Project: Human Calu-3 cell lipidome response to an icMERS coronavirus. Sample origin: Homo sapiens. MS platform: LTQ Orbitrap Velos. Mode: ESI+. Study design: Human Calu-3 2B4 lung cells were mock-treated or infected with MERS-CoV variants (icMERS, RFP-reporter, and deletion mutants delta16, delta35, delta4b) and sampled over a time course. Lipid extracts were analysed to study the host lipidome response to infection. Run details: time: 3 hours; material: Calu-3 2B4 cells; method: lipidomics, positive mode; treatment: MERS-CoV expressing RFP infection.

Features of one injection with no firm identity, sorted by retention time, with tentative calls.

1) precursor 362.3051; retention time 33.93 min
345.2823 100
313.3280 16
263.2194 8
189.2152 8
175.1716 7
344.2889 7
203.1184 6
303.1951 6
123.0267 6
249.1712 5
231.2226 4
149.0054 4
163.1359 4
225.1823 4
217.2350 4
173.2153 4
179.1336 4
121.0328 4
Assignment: Ion formula probably C23H40NO2+.

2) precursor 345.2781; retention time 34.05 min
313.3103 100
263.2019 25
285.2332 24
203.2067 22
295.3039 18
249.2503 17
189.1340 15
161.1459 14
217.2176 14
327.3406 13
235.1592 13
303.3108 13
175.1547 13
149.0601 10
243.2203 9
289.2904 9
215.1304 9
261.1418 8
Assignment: Composition C23H37O2+; not identified further. This scan alone may not settle the call.

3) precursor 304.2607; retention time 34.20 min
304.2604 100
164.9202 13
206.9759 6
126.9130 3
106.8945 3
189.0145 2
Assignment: Composition C18H35NNaO+; not identified further. Another ion of the same compound would help confirm this.

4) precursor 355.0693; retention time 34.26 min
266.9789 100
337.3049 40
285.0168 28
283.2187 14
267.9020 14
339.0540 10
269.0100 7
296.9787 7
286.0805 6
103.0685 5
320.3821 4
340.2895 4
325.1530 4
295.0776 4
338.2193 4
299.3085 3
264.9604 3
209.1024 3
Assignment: Likely siloxane background ion. This scan alone may not settle the call. Confidence 0.93.

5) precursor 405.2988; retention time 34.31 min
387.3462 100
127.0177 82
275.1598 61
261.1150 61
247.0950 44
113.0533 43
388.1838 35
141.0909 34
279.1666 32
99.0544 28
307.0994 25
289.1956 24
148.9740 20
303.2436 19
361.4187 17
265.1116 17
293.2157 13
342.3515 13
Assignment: Ion formula probably C25H41O4+. This scan alone may not settle the call. Some main peaks are unassigned, so the spectrum may be mixed.

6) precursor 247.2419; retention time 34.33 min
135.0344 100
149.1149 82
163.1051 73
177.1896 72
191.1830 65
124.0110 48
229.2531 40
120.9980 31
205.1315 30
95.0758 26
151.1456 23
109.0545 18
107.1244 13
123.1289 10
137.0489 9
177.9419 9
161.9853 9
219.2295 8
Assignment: Composition C18H31+; not identified further. This scan alone may not settle the call. Some main peaks are unassigned, so the spectrum may be mixed.

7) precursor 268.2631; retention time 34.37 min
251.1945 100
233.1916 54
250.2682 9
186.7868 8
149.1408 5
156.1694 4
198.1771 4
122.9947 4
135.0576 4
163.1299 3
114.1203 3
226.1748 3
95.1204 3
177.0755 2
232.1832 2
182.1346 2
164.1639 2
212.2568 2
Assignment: Composition C17H34NO+; not identified further. This scan alone may not settle the call. Some main peaks are unassigned, so the spectrum may be mixed.

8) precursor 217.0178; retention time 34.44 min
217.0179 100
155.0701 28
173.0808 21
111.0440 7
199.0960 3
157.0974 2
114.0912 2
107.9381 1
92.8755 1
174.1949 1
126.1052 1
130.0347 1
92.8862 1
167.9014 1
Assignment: Fragments with one fitting formula: 111.0440 C6H7O2+.

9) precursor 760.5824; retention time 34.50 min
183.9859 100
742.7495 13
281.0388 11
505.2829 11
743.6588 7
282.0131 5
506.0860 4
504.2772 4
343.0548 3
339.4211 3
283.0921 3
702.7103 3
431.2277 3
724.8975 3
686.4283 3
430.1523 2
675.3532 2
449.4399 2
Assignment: Ion formula probably C42H83NO8P+. This scan alone may not settle the call.

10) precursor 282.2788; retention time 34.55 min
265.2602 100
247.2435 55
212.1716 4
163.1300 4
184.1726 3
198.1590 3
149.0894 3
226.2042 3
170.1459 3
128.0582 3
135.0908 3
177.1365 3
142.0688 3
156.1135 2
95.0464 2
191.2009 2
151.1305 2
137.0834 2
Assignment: Ion formula probably C18H36NO+. Some main peaks are unassigned, so the spectrum may be mixed.

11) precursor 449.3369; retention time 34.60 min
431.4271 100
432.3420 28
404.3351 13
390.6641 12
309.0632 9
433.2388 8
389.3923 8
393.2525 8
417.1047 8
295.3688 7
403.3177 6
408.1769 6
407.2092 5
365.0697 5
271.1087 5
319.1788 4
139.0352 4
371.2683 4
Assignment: Ion formula probably C26H45N2O4+. This scan alone may not settle the call. Some main peaks are unassigned, so the spectrum may be mixed.

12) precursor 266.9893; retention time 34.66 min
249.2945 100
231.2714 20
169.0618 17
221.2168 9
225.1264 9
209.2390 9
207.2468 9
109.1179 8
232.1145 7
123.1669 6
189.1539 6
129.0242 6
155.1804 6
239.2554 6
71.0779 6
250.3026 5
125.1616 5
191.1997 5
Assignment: Likely inorganic or metal-containing ion. This scan alone may not settle the call. Confidence 0.78.

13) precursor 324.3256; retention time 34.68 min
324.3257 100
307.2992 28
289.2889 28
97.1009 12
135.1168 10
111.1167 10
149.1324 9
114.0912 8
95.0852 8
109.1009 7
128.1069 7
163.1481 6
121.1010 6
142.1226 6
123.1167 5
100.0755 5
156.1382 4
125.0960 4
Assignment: Ion C21H42NO+, likely [M+H]+ of C21H41NO; structure open. Class: Fatty Acyls. Confidence 0.94.
Fragment ions: 95.0852: C7H11+ | 97.1009: C7H13+ | 100.0755: C5H10NO+ | 109.1009: C8H13+ | 111.1167: C8H15+ | 114.0912: C6H12NO+ | 121.1010: C9H13+ | 123.1167: C9H15+ | 125.0960: C8H13O+ | 128.1069: C7H14NO+ | 135.1168: C10H15+ | 142.1226: C8H16NO+ | 149.1324: C11H17+ | 156.1382: C9H18NO+ | 163.1481: C12H19+ | 289.2889: C21H37+ loss of H2O + NH3 | 307.2992: C21H39O+ loss of NH3 | 324.3257: C21H42NO+ (precursor)

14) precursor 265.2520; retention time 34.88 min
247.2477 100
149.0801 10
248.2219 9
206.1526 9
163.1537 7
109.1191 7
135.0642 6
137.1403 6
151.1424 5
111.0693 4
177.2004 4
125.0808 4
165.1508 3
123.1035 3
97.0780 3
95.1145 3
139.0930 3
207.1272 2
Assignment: Ion formula probably C18H33O+. Another ion of the same compound would help confirm this. Some main peaks are unassigned, so the spectrum may be mixed.

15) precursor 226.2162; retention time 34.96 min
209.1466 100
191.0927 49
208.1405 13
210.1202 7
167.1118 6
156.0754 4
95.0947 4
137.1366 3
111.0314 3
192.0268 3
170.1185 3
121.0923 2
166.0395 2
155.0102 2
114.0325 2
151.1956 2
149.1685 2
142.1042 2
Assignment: Composition C14H28NO+; not identified further. This scan alone may not settle the call. Some main peaks are unassigned, so the spectrum may be mixed.

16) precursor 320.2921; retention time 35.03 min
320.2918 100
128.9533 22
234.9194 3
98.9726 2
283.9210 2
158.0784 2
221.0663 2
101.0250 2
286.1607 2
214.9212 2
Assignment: Ion formula probably C19H39NNaO+. Another ion of the same compound would help confirm this.

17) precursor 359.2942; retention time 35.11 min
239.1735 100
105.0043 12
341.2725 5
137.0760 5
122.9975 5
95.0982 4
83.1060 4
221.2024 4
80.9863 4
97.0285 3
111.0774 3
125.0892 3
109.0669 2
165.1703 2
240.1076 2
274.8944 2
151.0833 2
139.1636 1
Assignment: Composition C24H39O2+; not identified further. This scan alone may not settle the call. Some main peaks are unassigned, so the spectrum may be mixed.

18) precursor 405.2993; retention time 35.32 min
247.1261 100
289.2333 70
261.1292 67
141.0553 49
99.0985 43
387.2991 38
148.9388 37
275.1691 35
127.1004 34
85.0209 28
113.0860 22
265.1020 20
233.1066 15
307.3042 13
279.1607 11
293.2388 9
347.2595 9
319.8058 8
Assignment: Ion formula probably C25H41O4+. This scan alone may not settle the call. Some main peaks are unassigned, so the spectrum may be mixed.

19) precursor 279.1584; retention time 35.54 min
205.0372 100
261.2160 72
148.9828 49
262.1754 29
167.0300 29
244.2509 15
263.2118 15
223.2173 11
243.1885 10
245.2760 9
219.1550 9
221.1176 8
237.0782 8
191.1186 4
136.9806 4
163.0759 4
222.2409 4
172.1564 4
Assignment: Composition C16H23O4+; not identified further. This scan alone may not settle the call. Some main peaks are unassigned, so the spectrum may be mixed.

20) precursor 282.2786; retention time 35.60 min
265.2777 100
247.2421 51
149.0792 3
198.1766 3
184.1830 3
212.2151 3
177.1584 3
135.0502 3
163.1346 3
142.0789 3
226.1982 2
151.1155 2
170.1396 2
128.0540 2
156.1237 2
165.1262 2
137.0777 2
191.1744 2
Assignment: Ion formula probably C18H36NO+.

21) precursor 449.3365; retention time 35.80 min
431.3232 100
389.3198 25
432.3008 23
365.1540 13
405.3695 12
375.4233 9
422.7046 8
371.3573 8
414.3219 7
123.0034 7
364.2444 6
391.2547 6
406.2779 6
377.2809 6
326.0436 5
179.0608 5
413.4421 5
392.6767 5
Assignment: Ion formula probably C26H45N2O4+.

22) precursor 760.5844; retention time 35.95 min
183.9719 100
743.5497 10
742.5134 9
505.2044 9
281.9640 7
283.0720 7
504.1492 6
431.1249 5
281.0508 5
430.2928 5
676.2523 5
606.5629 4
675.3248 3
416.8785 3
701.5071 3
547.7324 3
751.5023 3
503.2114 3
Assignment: Composition C42H83NO8P+; not identified further. This scan alone may not settle the call. Some main peaks are unassigned, so the spectrum may be mixed.

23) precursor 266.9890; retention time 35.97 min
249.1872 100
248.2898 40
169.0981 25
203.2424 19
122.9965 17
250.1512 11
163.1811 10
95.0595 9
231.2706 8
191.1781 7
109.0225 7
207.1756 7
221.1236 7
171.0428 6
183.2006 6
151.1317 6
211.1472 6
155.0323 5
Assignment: Likely inorganic or metal-containing ion. This scan alone may not settle the call. Confidence 0.78.

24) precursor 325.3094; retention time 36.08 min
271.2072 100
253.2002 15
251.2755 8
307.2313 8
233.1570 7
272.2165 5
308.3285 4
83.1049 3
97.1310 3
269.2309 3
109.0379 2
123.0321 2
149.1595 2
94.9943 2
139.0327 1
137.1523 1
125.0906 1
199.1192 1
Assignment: Composition C21H41O2+; not identified further. This scan alone may not settle the call.

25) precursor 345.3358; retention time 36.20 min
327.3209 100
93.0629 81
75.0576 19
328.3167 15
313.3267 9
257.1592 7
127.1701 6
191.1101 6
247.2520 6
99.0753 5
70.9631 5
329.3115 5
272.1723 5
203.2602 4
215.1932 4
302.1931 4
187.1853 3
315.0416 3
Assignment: Ion formula probably C21H45O3+. This scan alone may not settle the call.
